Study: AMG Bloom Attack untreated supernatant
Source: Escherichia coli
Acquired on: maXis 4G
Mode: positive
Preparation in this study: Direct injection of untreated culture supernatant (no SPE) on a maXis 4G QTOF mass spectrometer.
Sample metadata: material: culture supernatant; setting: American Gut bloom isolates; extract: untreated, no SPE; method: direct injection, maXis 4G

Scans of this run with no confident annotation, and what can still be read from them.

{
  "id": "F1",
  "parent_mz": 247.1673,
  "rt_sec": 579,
  "peakList": [[92.047, 4], [124.086, 100, "C6H10N3+"], [125.088, 12], [148.088, 8], [164.145, 4], [165.965, 4], [189.114, 4, "C10H13N4+ loss of C2H6N2"], [206.143, 10]]
}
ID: Ion formula probably C12H19N6+. A better scan would help confirm this.

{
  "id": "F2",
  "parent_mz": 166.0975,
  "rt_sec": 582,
  "peakList": [[82.053, 4], [109.065, 3, "C7H9O+ loss of CH3N3"], [120.079, 23], [124.087, 83, "C6H10N3+ loss of C2H2O"], [125.068, 6], [125.086, 11], [148.089, 5], [166.097, 100, "C8H12N3O+ precursor"]]
}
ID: C8H12N3O+; most likely C8H11N3O as [M+H]+. No structure assigned. A better scan would help confirm this.
Chance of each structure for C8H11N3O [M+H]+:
N-(2,5-dimethylpyrimidin-4-yl)acetamide, CC(=O)Nc1nc(C)ncc1C (in silico) (0.07)
N-(4,6-dimethylpyrimidin-2-yl)acetamide, CC(=O)Nc1nc(C)cc(C)n1 (0.03)
other (0.90)

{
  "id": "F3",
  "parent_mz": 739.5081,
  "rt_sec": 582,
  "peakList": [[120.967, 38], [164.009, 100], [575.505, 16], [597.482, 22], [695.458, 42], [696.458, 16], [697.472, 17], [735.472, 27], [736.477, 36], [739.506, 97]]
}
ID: Tentatively the lipid PE 34:2 (C39H74NO8P, [M+Na]+). What was isolated is the M+1 isotope of that ion.

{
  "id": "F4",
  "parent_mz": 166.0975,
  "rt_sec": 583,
  "peakList": [[84.043, 6, "C4H6NO+ loss of C4H6N2"], [120.080, 16], [124.050, 5, "C5H6N3O+ loss of C3H6"], [124.087, 84, "C6H10N3+ loss of C2H2O"], [125.088, 15], [126.062, 4], [126.087, 5], [148.089, 9], [149.067, 6], [166.097, 100, "C8H12N3O+ precursor"]]
}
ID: C8H12N3O+; most likely C8H11N3O as [M+H]+. No structure assigned. A better scan would help confirm this.
Chance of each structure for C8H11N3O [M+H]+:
N-(2,5-dimethylpyrimidin-4-yl)acetamide, CC(=O)Nc1nc(C)ncc1C (in silico) (0.08)
CC(=O)Nc1cnc(C)nc1C (in silico) (0.04)
CC(=O)Nc1nc(C)cnc1C (in silico) (0.03)
other (0.85)

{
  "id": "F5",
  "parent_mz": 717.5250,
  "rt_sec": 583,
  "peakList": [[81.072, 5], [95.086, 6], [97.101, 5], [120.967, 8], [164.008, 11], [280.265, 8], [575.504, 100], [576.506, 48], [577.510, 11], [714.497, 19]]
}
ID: By mass alone: 97.101 C7H13+, 95.086 C7H11+.

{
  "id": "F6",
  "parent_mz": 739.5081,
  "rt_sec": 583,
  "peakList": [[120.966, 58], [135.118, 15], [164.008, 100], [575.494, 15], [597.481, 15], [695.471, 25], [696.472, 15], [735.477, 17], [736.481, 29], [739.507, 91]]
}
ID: No confident match or formula.

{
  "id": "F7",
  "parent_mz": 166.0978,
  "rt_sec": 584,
  "peakList": [[107.060, 5, "C6H7N2+ loss of C2H5NO"], [120.081, 13], [123.093, 6], [124.087, 100, "C6H10N3+ loss of C2H2O"], [125.074, 9], [125.090, 13], [148.085, 9], [166.098, 92, "C8H12N3O+ precursor"]]
}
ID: C8H12N3O+; most likely C8H11N3O as [M+H]+. No structure assigned.

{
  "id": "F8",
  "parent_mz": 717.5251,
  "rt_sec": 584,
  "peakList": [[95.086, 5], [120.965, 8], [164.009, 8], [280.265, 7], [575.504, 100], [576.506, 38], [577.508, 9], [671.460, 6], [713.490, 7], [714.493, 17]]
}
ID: By mass alone: 95.086 C7H11+.

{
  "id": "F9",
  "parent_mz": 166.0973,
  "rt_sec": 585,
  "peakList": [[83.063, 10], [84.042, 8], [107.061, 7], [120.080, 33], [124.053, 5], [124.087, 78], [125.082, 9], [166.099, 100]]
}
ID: Losses from the precursor: C2H2O to 124.087. Formula candidates: C8H12N3O+, score 0.73. Top candidate: [M+H]+ of C8H11N3O. Under C8H12N3O+: peaks explained: 124.087 C6H10N3+, 107.061 C6H7N2+.

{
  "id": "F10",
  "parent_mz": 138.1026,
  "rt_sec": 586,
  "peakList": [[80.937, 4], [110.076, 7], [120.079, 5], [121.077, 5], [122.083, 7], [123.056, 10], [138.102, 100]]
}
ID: Ion formula probably C7H12N3+. A better scan would help confirm this.

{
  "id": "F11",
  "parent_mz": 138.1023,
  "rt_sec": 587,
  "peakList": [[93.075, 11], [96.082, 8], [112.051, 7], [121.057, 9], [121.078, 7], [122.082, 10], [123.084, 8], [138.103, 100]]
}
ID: Ion formula probably C7H12N3+.

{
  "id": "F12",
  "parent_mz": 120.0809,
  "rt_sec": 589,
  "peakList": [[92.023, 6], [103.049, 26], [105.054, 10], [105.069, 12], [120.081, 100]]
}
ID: Ion formula C8H10N+; adduct and structure open.

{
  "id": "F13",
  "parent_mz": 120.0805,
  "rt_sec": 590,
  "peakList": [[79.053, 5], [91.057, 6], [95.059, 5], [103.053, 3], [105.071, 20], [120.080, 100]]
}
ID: Ion formula C8H10N+; adduct and structure open. A better scan would help confirm this.

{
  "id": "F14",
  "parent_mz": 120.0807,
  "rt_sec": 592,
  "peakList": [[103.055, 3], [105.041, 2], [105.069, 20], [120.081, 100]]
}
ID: Ion formula C8H10N+; adduct and structure open. A better scan would help confirm this.

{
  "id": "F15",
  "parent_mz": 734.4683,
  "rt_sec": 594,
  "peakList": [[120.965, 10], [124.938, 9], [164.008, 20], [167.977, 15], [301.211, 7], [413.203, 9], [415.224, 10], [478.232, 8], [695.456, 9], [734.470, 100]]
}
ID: No confident match or formula.
